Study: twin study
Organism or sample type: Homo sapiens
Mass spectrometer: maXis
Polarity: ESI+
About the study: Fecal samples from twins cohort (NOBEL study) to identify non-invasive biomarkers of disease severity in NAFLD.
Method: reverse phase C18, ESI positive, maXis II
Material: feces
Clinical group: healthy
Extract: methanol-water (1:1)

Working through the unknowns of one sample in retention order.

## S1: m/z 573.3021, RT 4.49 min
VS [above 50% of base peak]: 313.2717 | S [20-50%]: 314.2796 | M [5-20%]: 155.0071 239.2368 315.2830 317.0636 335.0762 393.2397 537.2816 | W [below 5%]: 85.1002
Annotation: Probably LPI 16:0, C25H49O12P, as [M+H]+. (p = 0.84).
Peaks:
537.2816: C25H46O10P+ (loss of 2 H2O)
393.2397: C19H38O6P+ (loss of C6H12O6)
313.2717: C19H37O3+
239.2368: C16H31O+
85.1002: C6H13+

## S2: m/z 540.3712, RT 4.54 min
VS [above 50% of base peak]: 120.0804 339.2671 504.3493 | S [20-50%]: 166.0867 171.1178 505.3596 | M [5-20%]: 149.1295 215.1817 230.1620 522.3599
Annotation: Tentative composition C30H54NO5S+. Likely class: Steroids and steroid derivatives. (p = 0.77).
Peaks:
522.3599: C30H52NO4S+ (loss of H2O)
504.3493: C30H50NO3S+ (loss of 2 H2O)
215.1817: C13H27S+
166.0867: C9H12NO2+
120.0804: C8H10N+

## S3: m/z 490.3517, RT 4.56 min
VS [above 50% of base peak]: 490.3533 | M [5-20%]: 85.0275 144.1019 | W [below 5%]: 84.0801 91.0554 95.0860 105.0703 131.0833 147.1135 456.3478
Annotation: Tentative composition C29H48NO5+. This scan alone may not settle the call.

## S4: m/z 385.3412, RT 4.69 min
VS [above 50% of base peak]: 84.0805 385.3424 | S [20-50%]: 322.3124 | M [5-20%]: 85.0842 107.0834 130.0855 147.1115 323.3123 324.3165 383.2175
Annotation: [M+H]+ of C22H44N2O3; a weak lead is Lys-C16:0, CCCCCCCCCCCCCCCC(=O)NC(CCCCN)C(=O)O or something close to it. (p = 0.55).
Candidates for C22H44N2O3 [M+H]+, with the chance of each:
Lys-C16:0, CCCCCCCCCCCCCCCC(=O)NC(CCCCN)C(=O)O (18%)
none of these (82%)
Peaks:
385.3424: precursor
147.1115: C6H15N2O2+
130.0855: C6H12NO2+
84.0805: C5H10N+

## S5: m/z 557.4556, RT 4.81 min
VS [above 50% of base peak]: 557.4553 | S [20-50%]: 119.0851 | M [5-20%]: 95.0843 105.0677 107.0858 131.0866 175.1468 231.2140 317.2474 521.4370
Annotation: Tentative composition C36H61O4+. This scan alone may not settle the call.

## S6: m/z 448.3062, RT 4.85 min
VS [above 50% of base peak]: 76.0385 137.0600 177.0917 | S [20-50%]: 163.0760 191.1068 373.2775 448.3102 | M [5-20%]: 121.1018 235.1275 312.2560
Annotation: Tentative composition C26H42NO5+.

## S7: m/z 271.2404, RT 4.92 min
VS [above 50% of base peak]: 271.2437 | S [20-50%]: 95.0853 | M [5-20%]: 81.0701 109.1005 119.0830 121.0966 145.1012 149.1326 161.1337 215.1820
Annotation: Fragments with one fitting formula: 149.1326 C11H17+, 145.1012 C11H13+, 109.1005 C8H13+, 95.0853 C7H11+, 81.0701 C6H9+.

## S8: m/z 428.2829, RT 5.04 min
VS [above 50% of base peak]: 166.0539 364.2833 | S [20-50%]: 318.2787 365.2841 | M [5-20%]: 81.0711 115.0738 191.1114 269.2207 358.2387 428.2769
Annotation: Tentative composition C23H42NO4S+.

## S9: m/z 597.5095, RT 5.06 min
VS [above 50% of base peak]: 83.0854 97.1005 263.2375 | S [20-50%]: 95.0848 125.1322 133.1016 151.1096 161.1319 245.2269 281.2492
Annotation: Tentative composition C36H69O6+. This scan alone may not settle the call.

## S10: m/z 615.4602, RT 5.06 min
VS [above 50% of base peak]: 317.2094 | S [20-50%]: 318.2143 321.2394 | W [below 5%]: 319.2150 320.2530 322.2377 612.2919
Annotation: Tentative composition C36H64NaO6+.
Peaks:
321.2394: C18H34NaO3+
317.2094: C20H29O3+

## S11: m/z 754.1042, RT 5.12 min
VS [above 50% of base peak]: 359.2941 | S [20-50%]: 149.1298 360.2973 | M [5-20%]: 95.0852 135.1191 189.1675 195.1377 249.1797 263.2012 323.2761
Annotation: Fragments with one fitting formula: 95.0852 C7H11+.

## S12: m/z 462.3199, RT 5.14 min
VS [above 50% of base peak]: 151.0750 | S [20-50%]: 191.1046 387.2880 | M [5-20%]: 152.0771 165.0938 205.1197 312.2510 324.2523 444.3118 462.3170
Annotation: Tentative composition C27H44NO5+. This scan alone may not settle the call. (p = 0.79).
Peaks:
462.3170: precursor
387.2880: C25H39O3+ (loss of C2H5NO2)
324.2523: C19H34NO3+ (loss of C8H10O2)
312.2510: C18H34NO3+ (loss of C9H10O2)
151.0750: C9H11O2+

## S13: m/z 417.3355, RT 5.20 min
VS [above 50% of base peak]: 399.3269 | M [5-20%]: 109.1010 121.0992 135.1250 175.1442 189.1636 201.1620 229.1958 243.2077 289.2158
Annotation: C27H45O3+; most likely C27H44O3 as [M+H]+. No structure assigned.

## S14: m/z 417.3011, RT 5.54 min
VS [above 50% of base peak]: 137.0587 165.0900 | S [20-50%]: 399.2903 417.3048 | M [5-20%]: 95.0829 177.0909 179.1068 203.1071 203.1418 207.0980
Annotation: Composition C26H41O4+; not identified further. This scan alone may not settle the call. (p = 0.92).
Peaks:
203.1418: C14H19O+
179.1068: C11H15O2+
177.0909: C11H13O2+
165.0900: C10H13O2+
137.0587: C8H9O2+

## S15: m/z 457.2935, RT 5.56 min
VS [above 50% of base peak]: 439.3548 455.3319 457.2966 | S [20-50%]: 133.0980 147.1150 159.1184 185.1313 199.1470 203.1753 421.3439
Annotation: Unknown.

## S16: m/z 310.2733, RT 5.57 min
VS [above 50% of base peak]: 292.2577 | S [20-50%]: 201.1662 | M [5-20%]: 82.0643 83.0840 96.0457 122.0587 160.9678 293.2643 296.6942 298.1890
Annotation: Fragments with one fitting formula: 82.0643 C5H8N+.

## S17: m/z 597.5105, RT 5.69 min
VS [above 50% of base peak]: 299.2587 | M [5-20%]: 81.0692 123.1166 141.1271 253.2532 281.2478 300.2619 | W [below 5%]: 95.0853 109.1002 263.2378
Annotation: Composition C36H69O6+; not identified further.

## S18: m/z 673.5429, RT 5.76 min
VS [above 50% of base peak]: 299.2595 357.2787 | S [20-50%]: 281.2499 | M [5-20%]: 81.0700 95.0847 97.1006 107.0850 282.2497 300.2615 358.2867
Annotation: Tentative composition C42H73O6+.

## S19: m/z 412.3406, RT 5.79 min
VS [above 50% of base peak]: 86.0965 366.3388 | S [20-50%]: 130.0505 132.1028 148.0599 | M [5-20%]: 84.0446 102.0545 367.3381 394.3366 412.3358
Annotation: Composition C24H46NO4+; not identified further. Likely class: Carboxylic acids and derivatives. This scan alone may not settle the call. (p = 0.92).
Peaks:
412.3358: precursor
148.0599: C5H10NO4+
102.0545: C4H8NO2+
86.0965: C5H12N+
84.0446: C4H6NO+

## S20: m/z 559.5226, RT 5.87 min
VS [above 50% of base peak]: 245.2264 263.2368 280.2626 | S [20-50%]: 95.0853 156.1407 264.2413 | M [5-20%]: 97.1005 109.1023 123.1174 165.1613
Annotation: Possibly a dimer of the ion at 280.2626. Fragments with one fitting formula: 97.1005 C7H13+, 95.0853 C7H11+.

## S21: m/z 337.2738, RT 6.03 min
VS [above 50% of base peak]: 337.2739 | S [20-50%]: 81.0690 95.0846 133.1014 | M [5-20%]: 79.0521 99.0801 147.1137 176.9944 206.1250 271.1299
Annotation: Composition C21H37O3+; not identified further.

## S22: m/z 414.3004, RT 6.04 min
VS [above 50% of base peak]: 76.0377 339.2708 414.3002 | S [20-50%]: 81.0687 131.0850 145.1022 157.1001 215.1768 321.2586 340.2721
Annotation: Composition C26H40NO3+; not identified further. This scan alone may not settle the call.

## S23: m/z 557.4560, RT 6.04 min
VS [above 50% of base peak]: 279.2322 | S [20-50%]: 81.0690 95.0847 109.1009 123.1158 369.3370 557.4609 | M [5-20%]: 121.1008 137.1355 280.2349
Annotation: Composition C36H61O4+; not identified further. Likely class: Fatty Acyls. (p = 1.00).
Peaks:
557.4609: precursor
123.1158: C9H15+
121.1008: C9H13+
109.1009: C8H13+
95.0847: C7H11+
81.0690: C6H9+

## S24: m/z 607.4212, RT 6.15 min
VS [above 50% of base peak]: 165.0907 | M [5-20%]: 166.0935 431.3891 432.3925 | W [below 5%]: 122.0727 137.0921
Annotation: Precursor loses C6H8O6 to 431.3891. Fragments with one fitting formula: 165.0907 C10H13O2+.

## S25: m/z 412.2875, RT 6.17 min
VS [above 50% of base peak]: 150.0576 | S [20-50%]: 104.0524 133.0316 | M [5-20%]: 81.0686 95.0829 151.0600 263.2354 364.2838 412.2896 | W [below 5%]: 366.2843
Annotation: A weak lead: FA 18:2 amide of methionine, C23H41NO3S, [M+H]+. (p = 0.59).
Peaks:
412.2896: precursor
364.2838: C22H38NO3+ (loss of CH4S)
263.2354: C18H31O+ (loss of C5H11NO2S)
150.0576: C5H12NO2S+
133.0316: C5H9O2S+
104.0524: C4H10NS+
81.0686: C6H9+

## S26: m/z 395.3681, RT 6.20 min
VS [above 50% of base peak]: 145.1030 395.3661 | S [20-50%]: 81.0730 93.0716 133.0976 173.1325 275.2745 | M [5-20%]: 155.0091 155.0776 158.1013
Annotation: Fragments with one fitting formula: 173.1325 C13H17+.

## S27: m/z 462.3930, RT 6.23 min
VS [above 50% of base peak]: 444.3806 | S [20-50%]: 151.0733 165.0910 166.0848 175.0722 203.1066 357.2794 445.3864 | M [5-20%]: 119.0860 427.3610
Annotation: Ranked ion formulas (unconfirmed): C29H52NO3+ 0.88. If right, neutral C29H51NO3, [M+H]+. Under C29H52NO3+: assigned ions: 444.3806 C29H50NO2+, 203.1066 C13H15O2+, 166.0848 C9H12NO2+, 165.0910 C10H13O2+, 119.0860 C9H11+. Precursor loses H2O to 444.3806.

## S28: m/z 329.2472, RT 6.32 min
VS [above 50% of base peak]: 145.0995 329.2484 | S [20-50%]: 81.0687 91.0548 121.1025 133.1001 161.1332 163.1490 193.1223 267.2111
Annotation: Composition C22H33O2+; not identified further.

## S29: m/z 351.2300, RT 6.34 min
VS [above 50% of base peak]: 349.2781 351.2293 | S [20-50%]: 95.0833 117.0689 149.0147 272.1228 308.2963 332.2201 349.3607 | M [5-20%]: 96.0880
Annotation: Tentative composition C22H32NaO2+. Another ion of the same compound would help confirm this. Some main peaks are unassigned, so the spectrum may be mixed.

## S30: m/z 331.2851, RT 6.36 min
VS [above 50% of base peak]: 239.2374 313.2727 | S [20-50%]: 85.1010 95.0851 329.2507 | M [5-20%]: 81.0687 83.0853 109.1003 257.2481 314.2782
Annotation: A weak lead: MG 16:0, C19H38O4, [M+H]+. This scan alone may not settle the call. (p = 0.58).
Peaks:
313.2727: C19H37O3+ (loss of H2O)
109.1003: C8H13+
95.0851: C7H11+
85.1010: C6H13+
83.0853: C6H11+
81.0687: C6H9+

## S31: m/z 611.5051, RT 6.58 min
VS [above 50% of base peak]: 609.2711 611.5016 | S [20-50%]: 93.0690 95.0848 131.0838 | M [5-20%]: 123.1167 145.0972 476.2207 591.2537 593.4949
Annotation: Fragments with one fitting formula: 145.0972 C6H13N2O2+, 123.1167 C9H15+, 95.0848 C7H11+, 93.0690 C7H9+.

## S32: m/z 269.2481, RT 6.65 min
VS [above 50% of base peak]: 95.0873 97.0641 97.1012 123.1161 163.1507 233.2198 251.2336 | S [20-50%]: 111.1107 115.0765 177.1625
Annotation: Tentative composition C17H33O2+. Some main peaks are unassigned, so the spectrum may be mixed.

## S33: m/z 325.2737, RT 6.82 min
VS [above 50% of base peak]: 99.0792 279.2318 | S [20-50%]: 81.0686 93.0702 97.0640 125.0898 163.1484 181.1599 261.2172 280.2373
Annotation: Tentative composition C20H37O3+.

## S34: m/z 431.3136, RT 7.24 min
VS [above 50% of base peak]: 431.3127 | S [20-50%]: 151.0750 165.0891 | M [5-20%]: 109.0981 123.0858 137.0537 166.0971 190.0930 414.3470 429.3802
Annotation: Tentative composition C27H43O4+. The call may need more than this one scan.
